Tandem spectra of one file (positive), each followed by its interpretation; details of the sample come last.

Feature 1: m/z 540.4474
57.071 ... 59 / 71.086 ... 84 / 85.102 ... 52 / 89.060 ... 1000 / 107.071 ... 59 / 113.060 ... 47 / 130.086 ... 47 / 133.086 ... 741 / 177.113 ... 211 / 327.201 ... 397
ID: Tentatively CCCCCCCCCCCCCCOCCOCCOCCOCCOCCOCCOCCO or a related isomer (C28H58O8, [M+NH4]+). Class: Organooxygen compounds. (p = 0.60). Retention time: 11.7 min.
Possible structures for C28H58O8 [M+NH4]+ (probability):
CCCCCCCCCCCCCCOCCOCCOCCOCCOCCOCCOCCO: 0.60
other: 0.40
Assigned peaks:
57.071: C4H9+
71.086: C5H11+
85.102: C6H13+
107.071: C4H11O3+
113.060: C6H9O2+
327.201: C14H31O8+

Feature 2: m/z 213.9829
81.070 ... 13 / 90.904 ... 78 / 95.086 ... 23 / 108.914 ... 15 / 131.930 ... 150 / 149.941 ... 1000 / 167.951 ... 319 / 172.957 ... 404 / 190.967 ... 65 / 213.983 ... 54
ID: Reads as inorganic or metal-containing ion. (p = 0.80). Retention time: 11.7 min.

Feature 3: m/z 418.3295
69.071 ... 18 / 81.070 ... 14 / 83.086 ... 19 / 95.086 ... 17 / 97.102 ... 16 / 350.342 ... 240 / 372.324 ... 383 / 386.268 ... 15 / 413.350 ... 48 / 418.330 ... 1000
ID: Best ion formula, uncertain: C24H45NNaO3+. (p = 0.63). Retention time: 11.8 min.
Assigned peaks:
69.071: C5H9+
83.086: C6H11+
95.086: C7H11+
97.102: C7H13+
350.342: C23H44NO+ (loss of CHNaO2)
372.324: C23H43NNaO+ (loss of CH2O2)
418.330: precursor

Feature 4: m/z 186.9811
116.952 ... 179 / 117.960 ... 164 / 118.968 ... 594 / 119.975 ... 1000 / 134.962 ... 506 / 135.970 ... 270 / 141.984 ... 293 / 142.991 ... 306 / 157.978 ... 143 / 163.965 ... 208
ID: Reads as inorganic or metal-containing ion. (p = 0.80). Retention time: 11.8 min.

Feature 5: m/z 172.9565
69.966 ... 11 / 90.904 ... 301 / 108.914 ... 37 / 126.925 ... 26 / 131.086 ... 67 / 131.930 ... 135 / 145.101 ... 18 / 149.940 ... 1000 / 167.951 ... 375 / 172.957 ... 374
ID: Reads as inorganic or metal-containing ion. (p = 0.80). Retention time: 11.9 min.

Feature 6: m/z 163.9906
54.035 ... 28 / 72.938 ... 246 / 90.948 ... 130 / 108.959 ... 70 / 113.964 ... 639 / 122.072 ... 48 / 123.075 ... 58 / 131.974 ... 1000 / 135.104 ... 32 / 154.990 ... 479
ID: Reads as iron adduct ion (FeC5H6N3+). (p = 0.79). Retention time: 11.9 min.

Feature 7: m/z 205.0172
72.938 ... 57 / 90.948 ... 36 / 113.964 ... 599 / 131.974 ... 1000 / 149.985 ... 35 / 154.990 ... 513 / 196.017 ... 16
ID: Reads as inorganic or metal-containing ion. (p = 0.80). Retention time: 12.2 min.

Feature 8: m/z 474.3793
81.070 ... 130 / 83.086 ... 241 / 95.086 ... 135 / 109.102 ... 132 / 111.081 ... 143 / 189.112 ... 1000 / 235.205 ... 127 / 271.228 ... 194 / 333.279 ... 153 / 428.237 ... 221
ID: C26H52NO6+; most likely C26H48O6 as [M+NH4]+. No structure assigned. A better scan would help confirm this. (p = 0.78). Retention time: 12.2 min.
Assigned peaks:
81.070: C6H9+
83.086: C6H11+
95.086: C7H11+
109.102: C8H13+
111.081: C7H11O+
189.112: C9H17O4+
271.228: C16H31O3+

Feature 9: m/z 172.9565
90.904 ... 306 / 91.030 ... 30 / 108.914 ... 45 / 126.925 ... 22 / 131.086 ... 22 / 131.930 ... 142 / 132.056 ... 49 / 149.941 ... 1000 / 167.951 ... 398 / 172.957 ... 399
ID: Reads as inorganic or metal-containing ion. (p = 0.80). Retention time: 12.3 min.

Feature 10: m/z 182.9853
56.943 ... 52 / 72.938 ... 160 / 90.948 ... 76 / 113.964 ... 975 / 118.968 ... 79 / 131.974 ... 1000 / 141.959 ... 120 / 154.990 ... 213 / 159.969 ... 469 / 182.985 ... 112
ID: Reads as inorganic or metal-containing ion. (p = 0.80). Retention time: 12.3 min.

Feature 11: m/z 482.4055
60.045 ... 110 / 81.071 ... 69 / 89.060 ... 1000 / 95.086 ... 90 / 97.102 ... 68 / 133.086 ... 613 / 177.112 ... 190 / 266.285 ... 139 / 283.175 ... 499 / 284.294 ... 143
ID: C25H56NO7+; most likely C25H52O7 as [M+NH4]+. No structure assigned. (p = 0.82). Retention time: 12.4 min.
Possible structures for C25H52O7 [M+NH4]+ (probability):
CCCCCCCCCCCCCOCCOCCOCCOCCOCCOCCO: 0.13
CCCCCCCCCCCC(C)OCCOCCOCCOCCOCCOCCO (in silico): 0.07
other: 0.80
Assigned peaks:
81.071: C6H9+
95.086: C7H11+
97.102: C7H13+
283.175: C12H27O7+

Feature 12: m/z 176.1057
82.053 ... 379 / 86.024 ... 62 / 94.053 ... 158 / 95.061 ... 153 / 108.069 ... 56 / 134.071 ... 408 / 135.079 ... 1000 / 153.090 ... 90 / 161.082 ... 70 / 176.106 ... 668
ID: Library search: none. No formula scored well. Fragments with one fitting formula: 161.082 C8H9N4+, 134.071 C7H8N3+. Retention time: 12.5 min.

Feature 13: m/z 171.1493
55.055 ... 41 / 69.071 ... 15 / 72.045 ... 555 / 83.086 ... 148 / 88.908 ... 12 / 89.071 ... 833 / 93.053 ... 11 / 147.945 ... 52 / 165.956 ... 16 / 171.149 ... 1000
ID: C9H19N2O+; most likely C9H18N2O as [M+H]+. No structure assigned. (p = 0.90). Retention time: 12.7 min.
Possible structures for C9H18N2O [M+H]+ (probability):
3-Cyclohexyl-1,1-dimethylurea, CN(C)C(=O)NC1CCCCC1: 0.28
other: 0.72
Assigned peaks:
55.055: C4H7+
72.045: C3H6NO+ (loss of C6H13N)
83.086: C6H11+ (loss of C3H8N2O)
89.071: C3H9N2O+ (loss of C6H10)
171.149: precursor

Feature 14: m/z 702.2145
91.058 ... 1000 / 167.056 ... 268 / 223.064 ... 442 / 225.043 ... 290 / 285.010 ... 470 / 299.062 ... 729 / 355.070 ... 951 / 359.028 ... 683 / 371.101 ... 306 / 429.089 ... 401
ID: Reads as siloxane background ion. (p = 0.95). Retention time: 12.7 min.

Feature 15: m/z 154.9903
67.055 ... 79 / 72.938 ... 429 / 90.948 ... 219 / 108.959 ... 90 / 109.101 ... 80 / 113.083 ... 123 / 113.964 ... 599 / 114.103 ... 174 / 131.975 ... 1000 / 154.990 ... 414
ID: Reads as iron adduct ion (FeC4H7N2O+). (p = 0.95). Retention time: 12.7 min.

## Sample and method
Source given for the study: dissolved organic matter
MS platform: Q Exactive Plus
Preparation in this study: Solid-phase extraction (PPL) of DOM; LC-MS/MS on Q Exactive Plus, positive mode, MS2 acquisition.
Material: dissolved organic matter, PPL extract
Data set: NIOZ data for DOM interlaboratory study
Accession: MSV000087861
